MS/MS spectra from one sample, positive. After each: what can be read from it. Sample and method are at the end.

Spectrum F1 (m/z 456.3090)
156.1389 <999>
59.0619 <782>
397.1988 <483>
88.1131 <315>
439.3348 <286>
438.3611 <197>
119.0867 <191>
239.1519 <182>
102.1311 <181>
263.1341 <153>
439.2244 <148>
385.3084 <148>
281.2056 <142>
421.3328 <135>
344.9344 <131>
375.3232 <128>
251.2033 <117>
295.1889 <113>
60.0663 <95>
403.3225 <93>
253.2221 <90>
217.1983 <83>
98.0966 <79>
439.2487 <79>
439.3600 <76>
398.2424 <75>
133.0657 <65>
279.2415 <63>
Small ions: 156.1389 C9H18NO+, 119.0867 C9H11+, 98.0966 C6H12N+, 88.1131 C5H14N+. It comes off at 1.2 min.

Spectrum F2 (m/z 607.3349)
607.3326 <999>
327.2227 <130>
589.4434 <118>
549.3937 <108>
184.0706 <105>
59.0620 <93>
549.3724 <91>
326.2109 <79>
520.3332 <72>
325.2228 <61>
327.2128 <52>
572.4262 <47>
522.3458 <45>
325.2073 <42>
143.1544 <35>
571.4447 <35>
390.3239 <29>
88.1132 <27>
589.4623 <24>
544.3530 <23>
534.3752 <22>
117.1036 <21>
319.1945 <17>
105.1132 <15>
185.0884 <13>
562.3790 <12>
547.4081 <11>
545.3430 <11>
Small ions: 143.1544 C8H19N2+, 105.1132 C3H13N4+, 88.1132 C5H14N+. It comes off at 1.8 min.

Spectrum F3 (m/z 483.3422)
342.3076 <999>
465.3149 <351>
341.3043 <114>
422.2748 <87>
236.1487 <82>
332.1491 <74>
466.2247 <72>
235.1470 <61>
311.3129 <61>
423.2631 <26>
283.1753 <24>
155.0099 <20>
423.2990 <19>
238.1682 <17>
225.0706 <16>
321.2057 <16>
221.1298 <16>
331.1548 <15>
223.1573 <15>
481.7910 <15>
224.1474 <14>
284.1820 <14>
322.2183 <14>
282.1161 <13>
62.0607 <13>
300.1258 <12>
Ion formula probably C29H48NaO4+. This ion alone may not settle the call. It comes off at 2.5 min.

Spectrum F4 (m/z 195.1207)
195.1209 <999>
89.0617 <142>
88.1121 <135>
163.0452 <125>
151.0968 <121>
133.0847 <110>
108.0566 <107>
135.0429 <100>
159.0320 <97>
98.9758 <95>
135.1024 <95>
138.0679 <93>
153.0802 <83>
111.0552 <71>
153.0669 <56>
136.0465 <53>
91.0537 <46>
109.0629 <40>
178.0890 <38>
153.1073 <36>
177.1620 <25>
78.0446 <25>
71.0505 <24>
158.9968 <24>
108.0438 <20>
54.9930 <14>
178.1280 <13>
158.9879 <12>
Ion formula probably C11H16NO2+. The selected precursor is its M+1 isotope peak. It comes off at 2.6 min.

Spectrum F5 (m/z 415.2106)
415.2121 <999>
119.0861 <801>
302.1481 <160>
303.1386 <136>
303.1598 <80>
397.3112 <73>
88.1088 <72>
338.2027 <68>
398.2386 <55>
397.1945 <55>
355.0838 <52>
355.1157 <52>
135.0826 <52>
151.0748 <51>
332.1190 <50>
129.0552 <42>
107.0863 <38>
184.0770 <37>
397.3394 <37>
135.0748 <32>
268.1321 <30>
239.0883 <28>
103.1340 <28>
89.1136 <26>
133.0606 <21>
Ion formula probably C24H31O6+. This scan alone may not settle the call. It comes off at 3.1 min.

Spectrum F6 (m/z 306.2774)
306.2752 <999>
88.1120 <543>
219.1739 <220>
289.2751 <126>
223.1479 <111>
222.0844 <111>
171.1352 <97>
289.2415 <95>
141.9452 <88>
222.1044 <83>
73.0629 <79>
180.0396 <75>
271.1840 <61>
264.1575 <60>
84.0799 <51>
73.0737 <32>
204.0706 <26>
Ion formula probably C18H37NNaO+. This ion alone may not settle the call. It comes off at 3.4 min.

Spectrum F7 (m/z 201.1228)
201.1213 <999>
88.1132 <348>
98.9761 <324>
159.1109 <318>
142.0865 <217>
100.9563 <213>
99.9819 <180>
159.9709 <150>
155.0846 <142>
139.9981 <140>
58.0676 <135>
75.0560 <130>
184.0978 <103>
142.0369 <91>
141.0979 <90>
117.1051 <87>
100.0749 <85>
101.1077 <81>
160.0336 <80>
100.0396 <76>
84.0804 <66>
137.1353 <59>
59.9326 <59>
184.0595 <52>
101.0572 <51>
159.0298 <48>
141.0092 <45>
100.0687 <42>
Mass differences fit NH3 to 184.0978. Small ions: 101.1077 C5H13N2+, 100.0396 C4H6NO2+, 88.1132 C5H14N+, 84.0804 C5H10N+, 75.0560 C2H7N2O+. Possible markers: 84.0804 (lysine or pipecolate immonium). It comes off at 3.8 min.

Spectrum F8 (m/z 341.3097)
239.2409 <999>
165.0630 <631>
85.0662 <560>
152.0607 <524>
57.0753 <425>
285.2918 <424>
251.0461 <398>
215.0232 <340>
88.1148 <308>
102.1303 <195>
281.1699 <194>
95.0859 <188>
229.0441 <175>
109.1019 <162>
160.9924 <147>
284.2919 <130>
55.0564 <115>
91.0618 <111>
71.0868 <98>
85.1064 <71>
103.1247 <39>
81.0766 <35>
Small ions: 109.1019 C8H13+, 95.0859 C7H11+. It comes off at 4.6 min.

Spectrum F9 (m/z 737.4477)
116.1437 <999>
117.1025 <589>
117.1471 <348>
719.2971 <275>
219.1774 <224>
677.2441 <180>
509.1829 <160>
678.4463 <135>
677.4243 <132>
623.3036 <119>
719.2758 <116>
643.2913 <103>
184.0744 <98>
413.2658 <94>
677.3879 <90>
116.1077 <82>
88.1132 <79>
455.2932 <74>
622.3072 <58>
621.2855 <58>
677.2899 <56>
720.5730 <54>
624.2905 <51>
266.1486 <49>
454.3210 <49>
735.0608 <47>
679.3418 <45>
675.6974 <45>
Mass differences fit C2H4O2 to 677.4243. Small ions: 117.1025 C5H13N2O+, 116.1437 C7H18N+, 116.1077 C6H14NO+, 88.1132 C5H14N+. It comes off at 4.7 min.

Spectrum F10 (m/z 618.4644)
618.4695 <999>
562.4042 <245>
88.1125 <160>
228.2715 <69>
Ion formula probably C32H68NNaO6P+. The selected precursor is its M+2 isotope peak. It comes off at 5.6 min.

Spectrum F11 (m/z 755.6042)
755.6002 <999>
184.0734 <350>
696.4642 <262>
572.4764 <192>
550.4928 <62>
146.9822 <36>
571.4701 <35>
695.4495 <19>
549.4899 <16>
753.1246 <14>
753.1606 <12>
C43H84N2O6P+; most likely C43H83N2O6P as [M+H]+. No structure assigned. It comes off at 6.0 min.

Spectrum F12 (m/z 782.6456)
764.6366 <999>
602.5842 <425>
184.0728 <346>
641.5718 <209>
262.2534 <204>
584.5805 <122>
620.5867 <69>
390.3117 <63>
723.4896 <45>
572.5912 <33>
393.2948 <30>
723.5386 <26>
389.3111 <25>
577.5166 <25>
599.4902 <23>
Mass differences fit H2O to 764.6366, C6H12O6 to 602.5842. It comes off at 7.5 min.

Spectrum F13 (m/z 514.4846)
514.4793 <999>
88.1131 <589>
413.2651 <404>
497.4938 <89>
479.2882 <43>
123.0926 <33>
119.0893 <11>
Small ions: 123.0926 C7H11N2+, 88.1131 C5H14N+. It comes off at 8.8 min.

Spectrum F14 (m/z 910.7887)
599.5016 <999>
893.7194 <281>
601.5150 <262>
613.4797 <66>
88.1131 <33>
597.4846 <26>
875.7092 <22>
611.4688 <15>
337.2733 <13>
Peaks explained: 613.4797 C39H65O5+, 599.5016 C39H67O4+. C58H104NO6+; most likely C58H100O6 as [M+NH4]+. No structure assigned. It comes off at 9.5 min.

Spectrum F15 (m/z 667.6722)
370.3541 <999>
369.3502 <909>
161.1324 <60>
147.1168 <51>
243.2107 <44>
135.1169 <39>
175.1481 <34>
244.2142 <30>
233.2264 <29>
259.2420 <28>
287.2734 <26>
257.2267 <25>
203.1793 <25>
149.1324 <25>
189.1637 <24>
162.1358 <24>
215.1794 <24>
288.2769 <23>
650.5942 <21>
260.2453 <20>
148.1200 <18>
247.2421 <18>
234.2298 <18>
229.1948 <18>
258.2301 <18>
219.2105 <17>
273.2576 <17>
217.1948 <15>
Tentative formulas, best first: C42H87N2O3+ (97% of fragment height). Small ions: 161.1324 C12H17+, 147.1168 C11H15+. It comes off at 10.7 min.

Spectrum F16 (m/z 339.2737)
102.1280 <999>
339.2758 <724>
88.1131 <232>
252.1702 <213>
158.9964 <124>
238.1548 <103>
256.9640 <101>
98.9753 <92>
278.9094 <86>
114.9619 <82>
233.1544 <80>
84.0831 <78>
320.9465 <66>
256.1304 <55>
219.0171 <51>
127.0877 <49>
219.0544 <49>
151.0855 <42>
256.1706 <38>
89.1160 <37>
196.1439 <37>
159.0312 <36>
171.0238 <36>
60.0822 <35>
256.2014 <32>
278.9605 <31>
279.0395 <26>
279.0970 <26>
Small ions: 102.1280 C6H16N+, 88.1131 C5H14N+. It comes off at 11.7 min.

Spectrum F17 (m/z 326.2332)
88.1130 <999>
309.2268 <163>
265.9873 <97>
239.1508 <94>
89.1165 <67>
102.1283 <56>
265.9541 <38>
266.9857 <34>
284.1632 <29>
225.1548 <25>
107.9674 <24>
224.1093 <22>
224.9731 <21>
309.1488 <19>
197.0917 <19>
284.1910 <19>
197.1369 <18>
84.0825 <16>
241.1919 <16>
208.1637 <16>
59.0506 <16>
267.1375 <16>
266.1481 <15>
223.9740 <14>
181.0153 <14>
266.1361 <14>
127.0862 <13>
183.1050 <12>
Tentative formulas, best first: C18H32NO4+ (34% of fragment height). Small ions: 102.1283 C6H16N+, 88.1130 C5H14N+. It comes off at 15.0 min.

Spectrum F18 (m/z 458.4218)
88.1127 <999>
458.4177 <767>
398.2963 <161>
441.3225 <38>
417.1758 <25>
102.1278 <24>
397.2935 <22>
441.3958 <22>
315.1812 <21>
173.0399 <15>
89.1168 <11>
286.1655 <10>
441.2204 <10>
Tentative formulas, best first: C27H56NO4+ (51% of fragment height). Small ions: 88.1127 C5H14N+. It comes off at 16.5 min.

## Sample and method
Organism: Homo sapiens
Method: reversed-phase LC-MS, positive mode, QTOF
Treatment: rest
Material: plasma
Clinical group: healthy control
Dataset: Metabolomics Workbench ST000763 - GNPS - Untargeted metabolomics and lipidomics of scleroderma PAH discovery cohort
